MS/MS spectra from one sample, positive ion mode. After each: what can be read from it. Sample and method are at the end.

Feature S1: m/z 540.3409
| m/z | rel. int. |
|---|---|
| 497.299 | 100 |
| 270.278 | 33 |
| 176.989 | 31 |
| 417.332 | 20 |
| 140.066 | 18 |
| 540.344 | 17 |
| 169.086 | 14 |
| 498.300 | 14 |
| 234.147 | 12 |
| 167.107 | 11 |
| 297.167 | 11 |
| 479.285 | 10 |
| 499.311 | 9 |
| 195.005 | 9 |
A weak lead: LPE O-22:3, C27H52NO6P, [M+Na]+. This ion alone may not settle the call. tR 7.8 min.
Fragment ions: m/z 167.107 C10H15O2+; m/z 169.086 C9H13O3+; m/z 270.278 C17H36NO+; m/z 417.332 C25H46NaO3+; m/z 497.299 C25H47NaO6P+ loss of C2H5N; m/z 540.344 C27H52NNaO6P+ precursor

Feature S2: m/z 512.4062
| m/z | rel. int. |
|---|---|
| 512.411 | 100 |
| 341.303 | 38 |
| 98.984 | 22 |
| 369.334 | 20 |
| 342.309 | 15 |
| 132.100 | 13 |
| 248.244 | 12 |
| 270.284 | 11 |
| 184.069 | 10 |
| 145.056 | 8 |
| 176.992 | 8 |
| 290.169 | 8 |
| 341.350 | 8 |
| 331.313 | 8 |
No confident formula. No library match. tR 7.9 min.

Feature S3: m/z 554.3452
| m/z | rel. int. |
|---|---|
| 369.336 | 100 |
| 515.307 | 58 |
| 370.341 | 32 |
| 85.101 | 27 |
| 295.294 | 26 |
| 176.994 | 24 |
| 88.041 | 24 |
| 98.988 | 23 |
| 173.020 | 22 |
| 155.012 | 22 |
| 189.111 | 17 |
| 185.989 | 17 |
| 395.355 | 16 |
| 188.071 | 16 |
Ion formula probably C26H53NO9P+. Class: Glycerophospholipids. tR 8.1 min.
Fragment ions: m/z 85.101 C6H13+; m/z 173.020 C3H10O6P+; m/z 176.994 C5H6O5P+; m/z 188.071 C11H10NO2+; m/z 189.111 C9H17O4+; m/z 369.336 C23H45O3+

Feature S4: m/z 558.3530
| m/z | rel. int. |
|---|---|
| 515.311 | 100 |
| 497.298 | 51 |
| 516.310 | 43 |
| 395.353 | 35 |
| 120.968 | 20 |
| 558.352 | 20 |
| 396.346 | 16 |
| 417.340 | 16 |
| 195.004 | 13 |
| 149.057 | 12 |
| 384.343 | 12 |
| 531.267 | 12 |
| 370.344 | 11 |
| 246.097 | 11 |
C27H54NNaO7P+; most likely C27H54NO7P as [M+Na]+. No structure assigned. Class: Glycerophospholipids. tR 8.2 min.
Fragment ions: m/z 120.968 C2H2O4P+; m/z 149.057 C7H10NaO2+; m/z 195.004 C3H9NaO6P+; m/z 370.344 C24H45NNa+; m/z 395.353 C25H47O3+; m/z 497.298 C25H47NaO6P+ loss of C2H7NO; m/z 515.311 C25H49NaO7P+ loss of C2H5N; m/z 558.352 C27H54NNaO7P+ precursor

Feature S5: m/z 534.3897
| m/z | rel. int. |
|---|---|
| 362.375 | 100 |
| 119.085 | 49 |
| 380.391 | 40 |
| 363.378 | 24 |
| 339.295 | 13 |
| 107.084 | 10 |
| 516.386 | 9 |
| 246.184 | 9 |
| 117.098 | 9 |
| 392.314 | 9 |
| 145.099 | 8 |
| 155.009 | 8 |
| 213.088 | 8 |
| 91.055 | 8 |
Fragments with one fitting formula: 119.085 C9H11+, 91.055 C7H7+. No confident formula. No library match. tR 8.8 min.

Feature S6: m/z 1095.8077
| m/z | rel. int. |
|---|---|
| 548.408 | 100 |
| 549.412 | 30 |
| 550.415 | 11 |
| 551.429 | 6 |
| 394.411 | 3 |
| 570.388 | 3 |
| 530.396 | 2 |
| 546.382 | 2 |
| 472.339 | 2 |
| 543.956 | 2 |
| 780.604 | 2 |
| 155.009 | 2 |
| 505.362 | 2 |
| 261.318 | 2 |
Ion formula probably C65H112N2O9P+. Much of the strong signal is not assigned to this ion. tR 9.3 min.

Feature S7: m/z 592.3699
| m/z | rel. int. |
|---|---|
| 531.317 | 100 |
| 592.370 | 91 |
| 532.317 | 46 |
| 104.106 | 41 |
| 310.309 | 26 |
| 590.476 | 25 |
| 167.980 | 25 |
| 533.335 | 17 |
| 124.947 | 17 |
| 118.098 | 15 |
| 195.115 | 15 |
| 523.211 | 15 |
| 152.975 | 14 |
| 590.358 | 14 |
Ion formula probably C26H58NO11S+. The call may need more than this one scan. tR 9.3 min.

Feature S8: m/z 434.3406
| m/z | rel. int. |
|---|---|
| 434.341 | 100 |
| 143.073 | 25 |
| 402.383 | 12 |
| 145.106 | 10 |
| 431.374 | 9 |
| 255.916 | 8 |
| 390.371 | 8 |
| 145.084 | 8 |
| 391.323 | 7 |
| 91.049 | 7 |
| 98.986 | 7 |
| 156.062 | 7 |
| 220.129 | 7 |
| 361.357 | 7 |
No confident formula. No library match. tR 10.1 min.

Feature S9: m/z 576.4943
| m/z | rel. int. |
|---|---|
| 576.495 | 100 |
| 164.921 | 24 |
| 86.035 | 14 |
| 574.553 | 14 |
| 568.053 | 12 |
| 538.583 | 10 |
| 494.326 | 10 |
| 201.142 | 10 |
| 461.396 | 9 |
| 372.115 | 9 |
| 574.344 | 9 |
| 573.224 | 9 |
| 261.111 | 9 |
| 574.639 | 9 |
Ion formula probably C34H67NNaO4+. This ion alone may not settle the call. tR 10.7 min.

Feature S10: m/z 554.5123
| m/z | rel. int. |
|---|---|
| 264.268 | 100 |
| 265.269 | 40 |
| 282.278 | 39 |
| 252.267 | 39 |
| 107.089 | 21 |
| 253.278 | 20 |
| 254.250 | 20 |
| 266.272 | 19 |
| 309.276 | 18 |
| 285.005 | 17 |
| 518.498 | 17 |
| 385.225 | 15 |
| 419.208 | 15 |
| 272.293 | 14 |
Probably Cer 34:1;O3, C34H67NO4, as [M+H]+. tR 10.7 min.

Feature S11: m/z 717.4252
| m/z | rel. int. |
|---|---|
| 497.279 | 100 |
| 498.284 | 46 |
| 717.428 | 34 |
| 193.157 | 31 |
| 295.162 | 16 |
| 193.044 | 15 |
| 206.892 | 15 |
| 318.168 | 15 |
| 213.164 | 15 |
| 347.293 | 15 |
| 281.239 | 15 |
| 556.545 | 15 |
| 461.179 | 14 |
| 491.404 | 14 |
No confident formula. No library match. tR 11.1 min.

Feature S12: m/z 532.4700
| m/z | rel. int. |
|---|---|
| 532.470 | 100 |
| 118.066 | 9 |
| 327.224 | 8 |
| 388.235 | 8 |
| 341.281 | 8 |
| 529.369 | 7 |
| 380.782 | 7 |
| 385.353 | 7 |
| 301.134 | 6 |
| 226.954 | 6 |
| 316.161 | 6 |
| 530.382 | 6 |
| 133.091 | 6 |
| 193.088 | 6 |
Ion formula probably C32H63NNaO3+. This ion alone may not settle the call. tR 11.2 min.

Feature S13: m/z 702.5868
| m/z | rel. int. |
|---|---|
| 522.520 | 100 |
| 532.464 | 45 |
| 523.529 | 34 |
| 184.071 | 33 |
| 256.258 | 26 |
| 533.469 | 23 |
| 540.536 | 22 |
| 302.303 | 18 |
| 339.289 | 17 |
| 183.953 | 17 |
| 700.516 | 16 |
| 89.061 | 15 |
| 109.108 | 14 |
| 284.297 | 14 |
Losses from the precursor: C6H10O5 to 540.536. No confident formula. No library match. tR 11.3 min.

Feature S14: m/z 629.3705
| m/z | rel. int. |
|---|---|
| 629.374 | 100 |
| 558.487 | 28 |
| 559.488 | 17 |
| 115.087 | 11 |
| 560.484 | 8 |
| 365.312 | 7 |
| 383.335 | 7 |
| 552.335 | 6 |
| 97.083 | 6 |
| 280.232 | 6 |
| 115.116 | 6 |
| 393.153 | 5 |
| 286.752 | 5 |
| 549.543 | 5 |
Fragments with one fitting formula: 115.087 C5H11N2O+. No confident formula. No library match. tR 11.3 min.

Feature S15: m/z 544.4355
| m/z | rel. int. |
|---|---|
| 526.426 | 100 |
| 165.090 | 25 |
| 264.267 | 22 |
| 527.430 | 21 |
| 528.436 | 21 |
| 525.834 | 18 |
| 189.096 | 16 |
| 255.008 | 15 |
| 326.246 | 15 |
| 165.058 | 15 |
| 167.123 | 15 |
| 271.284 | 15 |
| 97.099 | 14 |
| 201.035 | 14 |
Ion formula probably C34H58NO4+. Much of the strong signal is not assigned to this ion. tR 11.5 min.

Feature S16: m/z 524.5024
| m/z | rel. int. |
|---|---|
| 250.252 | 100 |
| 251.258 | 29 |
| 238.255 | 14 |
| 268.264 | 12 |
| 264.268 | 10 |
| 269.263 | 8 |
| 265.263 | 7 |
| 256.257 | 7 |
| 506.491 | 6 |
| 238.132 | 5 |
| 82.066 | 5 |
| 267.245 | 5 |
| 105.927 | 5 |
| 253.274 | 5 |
C33H66NO3+; most likely C33H65NO3 as [M+H]+. No structure assigned. A better scan would help confirm this. tR 11.8 min.
Fragment ions: m/z 82.066 C5H8N+; m/z 250.252 C17H32N+; m/z 264.268 C18H34N+; m/z 268.264 C17H34NO+; m/z 506.491 C33H64NO2+ loss of H2O

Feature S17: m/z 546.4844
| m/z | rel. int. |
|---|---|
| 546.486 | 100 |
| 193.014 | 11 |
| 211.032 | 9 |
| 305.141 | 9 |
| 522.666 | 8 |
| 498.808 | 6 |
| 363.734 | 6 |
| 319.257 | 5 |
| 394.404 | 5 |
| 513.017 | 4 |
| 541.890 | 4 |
Ion formula probably C33H65NNaO3+. This ion alone may not settle the call. tR 11.8 min.

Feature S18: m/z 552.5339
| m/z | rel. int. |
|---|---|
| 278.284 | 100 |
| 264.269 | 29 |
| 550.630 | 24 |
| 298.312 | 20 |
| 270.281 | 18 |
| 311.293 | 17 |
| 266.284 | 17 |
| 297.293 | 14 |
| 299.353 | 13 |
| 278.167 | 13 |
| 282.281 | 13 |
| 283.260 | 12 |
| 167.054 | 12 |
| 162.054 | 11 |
A weak lead: Cer 35:1;O2, C35H69NO3, [M+H]+. tR 13.1 min.

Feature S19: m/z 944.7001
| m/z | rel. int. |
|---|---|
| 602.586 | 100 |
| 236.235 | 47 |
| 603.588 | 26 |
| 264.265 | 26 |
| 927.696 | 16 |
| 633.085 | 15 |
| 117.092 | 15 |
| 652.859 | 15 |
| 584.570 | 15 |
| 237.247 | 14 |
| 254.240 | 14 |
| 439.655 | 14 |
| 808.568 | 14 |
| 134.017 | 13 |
Probably Hex2Cer 40:2;O2, C52H97NO13, as [M+H]+. Much of the strong signal is not assigned to this ion. tR 13.2 min.

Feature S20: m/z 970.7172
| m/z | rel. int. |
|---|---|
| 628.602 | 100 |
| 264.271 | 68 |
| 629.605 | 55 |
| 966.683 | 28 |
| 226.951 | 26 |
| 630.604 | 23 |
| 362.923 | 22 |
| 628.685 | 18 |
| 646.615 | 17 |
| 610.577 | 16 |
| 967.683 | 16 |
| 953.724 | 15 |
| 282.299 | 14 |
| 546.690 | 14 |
Probably Hex2Cer 42:3;O2, C54H99NO13, as [M+H]+. tR 13.3 min.

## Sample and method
Source: Homo sapiens
Acquired on: maXis
Method: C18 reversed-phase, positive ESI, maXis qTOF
Material: sputum
Data set: Cross Sectional CF Sputum Samples
MassIVE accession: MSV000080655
